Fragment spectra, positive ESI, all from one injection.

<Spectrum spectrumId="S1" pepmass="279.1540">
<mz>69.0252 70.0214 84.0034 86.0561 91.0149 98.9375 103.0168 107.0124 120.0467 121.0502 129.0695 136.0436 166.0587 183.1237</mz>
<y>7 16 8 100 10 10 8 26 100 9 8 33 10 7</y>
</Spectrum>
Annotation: By mass alone: 129.0695 C10H9+. No confident formula. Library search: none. Elutes at 2.5 min.

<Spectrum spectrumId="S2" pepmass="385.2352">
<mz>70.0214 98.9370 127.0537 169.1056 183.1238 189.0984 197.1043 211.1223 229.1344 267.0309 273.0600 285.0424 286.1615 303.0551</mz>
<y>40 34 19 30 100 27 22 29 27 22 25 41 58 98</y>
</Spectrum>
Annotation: By mass alone: 127.0537 C10H7+. No confident formula. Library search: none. Elutes at 2.2 min.

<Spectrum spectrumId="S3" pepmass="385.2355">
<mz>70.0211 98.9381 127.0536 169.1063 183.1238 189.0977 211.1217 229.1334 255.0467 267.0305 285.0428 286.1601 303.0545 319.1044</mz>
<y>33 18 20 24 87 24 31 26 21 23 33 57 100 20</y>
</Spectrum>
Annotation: By mass alone: 127.0536 C10H7+. No confident formula. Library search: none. Elutes at 2.2 min.

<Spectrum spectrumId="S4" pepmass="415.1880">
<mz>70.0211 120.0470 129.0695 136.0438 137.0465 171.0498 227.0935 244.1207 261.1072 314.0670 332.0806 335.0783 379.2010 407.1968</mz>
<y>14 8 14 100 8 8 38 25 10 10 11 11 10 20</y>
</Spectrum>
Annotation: By mass alone: 129.0695 C10H9+. No confident formula. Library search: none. Elutes at 2.3 min.

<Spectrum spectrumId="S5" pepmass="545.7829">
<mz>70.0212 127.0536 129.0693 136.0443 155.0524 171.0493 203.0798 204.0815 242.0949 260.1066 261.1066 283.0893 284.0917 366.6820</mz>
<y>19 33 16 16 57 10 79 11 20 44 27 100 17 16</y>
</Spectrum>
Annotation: By mass alone: 129.0693 C10H9+, 127.0536 C10H7+. No confident formula. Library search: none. Elutes at 2.3 min.

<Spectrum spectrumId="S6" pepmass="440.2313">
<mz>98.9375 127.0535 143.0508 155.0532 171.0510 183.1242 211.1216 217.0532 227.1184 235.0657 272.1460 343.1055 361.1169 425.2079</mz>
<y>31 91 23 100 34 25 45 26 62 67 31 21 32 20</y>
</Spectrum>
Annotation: By mass alone: 127.0535 C10H7+. No confident formula. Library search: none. Elutes at 1.7 min.

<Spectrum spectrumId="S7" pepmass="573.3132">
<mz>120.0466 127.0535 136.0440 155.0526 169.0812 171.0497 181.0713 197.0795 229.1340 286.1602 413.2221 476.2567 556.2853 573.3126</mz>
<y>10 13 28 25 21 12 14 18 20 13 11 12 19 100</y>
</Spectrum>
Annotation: Losses from the precursor: NH3 to 556.2853. By mass alone: 127.0535 C10H7+. No confident formula. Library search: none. Elutes at 2.6 min.

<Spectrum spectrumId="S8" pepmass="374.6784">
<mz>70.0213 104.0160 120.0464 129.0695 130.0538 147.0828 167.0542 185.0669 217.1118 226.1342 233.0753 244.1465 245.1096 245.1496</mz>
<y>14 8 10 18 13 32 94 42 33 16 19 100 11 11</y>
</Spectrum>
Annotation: By mass alone: 129.0695 C10H9+. No confident formula. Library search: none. Elutes at 2.7 min.

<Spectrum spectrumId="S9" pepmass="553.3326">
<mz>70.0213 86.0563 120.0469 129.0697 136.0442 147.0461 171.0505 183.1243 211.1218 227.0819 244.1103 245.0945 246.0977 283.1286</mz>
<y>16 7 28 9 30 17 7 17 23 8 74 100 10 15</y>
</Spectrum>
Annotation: By mass alone: 129.0697 C10H9+. No confident formula. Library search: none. Elutes at 2.6 min.

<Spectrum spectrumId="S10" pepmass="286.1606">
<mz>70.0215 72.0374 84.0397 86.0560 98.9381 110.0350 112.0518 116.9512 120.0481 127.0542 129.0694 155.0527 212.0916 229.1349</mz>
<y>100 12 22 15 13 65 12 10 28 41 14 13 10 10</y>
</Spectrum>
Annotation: By mass alone: 129.0694 C10H9+, 127.0542 C10H7+. No confident formula. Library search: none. Elutes at 1.1 min.

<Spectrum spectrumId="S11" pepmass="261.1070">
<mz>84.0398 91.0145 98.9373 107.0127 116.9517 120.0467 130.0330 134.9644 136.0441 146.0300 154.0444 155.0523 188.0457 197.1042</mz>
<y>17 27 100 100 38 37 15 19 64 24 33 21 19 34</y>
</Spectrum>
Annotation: No confident formula. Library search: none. Elutes at 1.1 min.

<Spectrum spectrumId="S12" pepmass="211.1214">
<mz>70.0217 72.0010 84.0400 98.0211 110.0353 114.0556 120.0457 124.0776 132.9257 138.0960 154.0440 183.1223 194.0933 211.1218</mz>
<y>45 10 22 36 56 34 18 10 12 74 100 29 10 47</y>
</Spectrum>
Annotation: Losses from the precursor: NH3 to 194.0933. By mass alone: 114.0556 C5H8NO2+. No confident formula. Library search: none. Elutes at 2.1 min.

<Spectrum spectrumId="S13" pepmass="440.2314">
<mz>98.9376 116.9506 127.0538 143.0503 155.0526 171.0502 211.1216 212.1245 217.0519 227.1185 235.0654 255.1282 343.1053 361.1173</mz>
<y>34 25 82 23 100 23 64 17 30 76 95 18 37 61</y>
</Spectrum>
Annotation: By mass alone: 127.0538 C10H7+. No confident formula. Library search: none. Elutes at 1.7 min.

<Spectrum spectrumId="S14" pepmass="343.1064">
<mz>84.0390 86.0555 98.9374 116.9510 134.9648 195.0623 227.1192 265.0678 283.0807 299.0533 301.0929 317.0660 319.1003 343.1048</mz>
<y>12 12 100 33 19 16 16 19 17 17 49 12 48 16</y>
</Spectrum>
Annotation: No confident formula. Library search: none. Elutes at 2.0 min.

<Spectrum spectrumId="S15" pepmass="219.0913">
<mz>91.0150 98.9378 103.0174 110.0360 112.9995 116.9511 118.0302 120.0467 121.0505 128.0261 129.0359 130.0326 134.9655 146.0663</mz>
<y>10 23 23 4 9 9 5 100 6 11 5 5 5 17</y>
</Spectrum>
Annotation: Candidate ion formulas, none certain: C7H15N4O2S+ (49% of fragment height). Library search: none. Elutes at 2.4 min.

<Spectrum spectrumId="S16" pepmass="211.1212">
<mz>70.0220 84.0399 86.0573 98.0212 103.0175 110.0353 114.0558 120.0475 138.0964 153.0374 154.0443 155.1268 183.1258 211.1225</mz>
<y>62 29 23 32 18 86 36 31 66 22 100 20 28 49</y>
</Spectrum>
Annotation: Losses from the precursor: CO to 183.1258. By mass alone: 114.0558 C5H8NO2+. No confident formula. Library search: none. Elutes at 2.3 min.

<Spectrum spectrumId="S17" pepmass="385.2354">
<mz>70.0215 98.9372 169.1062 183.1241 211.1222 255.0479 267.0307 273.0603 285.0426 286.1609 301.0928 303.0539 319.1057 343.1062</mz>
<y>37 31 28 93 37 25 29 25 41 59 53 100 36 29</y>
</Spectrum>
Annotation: No confident formula. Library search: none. Elutes at 2.1 min.

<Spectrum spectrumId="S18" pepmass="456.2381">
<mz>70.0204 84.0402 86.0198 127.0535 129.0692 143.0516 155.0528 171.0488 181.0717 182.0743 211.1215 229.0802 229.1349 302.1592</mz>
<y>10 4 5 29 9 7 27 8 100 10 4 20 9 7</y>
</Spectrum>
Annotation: By mass alone: 129.0692 C10H9+, 127.0535 C10H7+. No confident formula. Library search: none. Elutes at 2.2 min.

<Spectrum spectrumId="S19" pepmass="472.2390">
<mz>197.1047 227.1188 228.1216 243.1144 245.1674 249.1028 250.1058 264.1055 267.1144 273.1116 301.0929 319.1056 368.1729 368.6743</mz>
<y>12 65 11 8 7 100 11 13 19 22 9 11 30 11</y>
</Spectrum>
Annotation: No confident formula. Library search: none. Elutes at 1.8 min.

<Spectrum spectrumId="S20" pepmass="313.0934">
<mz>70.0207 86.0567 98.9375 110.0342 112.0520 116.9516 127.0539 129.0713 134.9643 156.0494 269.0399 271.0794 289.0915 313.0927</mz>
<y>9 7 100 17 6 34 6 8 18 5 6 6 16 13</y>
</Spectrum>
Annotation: By mass alone: 127.0539 C10H7+, 110.0342 C4H4N3O+. No confident formula. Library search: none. Elutes at 1.5 min.

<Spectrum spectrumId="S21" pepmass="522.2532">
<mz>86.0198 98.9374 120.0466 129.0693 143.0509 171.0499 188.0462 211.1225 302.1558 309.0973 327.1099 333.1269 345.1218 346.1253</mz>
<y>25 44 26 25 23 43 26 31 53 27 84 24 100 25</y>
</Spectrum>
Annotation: By mass alone: 129.0693 C10H9+. No confident formula. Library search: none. Elutes at 2.7 min.

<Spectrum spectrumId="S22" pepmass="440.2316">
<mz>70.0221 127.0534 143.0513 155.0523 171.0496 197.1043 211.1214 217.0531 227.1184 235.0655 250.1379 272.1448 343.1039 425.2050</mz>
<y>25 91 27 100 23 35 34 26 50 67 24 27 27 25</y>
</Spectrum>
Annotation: By mass alone: 127.0534 C10H7+. No confident formula. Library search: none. Elutes at 1.6 min.

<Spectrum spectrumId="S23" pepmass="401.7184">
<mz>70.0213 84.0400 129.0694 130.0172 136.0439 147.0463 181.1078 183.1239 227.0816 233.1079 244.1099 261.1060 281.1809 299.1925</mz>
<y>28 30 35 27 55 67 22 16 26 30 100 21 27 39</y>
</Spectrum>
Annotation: By mass alone: 129.0694 C10H9+. No confident formula. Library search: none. Elutes at 2.3 min.

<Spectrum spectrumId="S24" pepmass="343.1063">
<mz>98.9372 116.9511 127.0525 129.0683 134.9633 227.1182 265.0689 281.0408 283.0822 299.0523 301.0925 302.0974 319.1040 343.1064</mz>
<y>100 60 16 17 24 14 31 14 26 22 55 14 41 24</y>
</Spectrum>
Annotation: No confident formula. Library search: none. Elutes at 2.0 min.

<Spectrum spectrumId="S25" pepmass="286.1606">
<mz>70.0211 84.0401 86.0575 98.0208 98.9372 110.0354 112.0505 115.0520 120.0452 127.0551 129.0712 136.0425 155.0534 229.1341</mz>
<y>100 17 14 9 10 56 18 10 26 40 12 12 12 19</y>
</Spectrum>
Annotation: No confident formula. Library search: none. Elutes at 1.2 min.

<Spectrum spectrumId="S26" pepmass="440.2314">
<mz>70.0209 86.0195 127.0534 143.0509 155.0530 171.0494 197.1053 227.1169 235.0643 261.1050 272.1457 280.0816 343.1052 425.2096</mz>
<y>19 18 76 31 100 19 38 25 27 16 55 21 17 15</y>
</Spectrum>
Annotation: No confident formula. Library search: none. Elutes at 1.6 min.

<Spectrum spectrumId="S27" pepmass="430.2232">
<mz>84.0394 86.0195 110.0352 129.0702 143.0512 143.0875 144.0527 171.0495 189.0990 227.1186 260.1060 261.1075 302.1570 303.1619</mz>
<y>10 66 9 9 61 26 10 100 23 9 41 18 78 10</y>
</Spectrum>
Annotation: By mass alone: 129.0702 C10H9+. No confident formula. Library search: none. Elutes at 1.2 min.

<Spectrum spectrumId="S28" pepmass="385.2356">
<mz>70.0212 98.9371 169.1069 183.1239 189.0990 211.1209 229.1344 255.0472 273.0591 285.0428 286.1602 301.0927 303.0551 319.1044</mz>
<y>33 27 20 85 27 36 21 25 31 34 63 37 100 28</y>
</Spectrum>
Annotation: No confident formula. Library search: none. Elutes at 2.2 min.

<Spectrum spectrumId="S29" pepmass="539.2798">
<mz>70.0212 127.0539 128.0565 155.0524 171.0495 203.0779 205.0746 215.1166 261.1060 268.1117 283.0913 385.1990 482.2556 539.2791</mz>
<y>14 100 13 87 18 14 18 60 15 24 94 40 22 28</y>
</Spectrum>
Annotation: By mass alone: 127.0539 C10H7+. No confident formula. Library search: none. Elutes at 1.2 min.

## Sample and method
Source: Paenibacillus
MS platform: impact HD
Sample metadata: medium: BHI; time: 96 h; treatment: coffee extract; material: bacterial culture extract
Study: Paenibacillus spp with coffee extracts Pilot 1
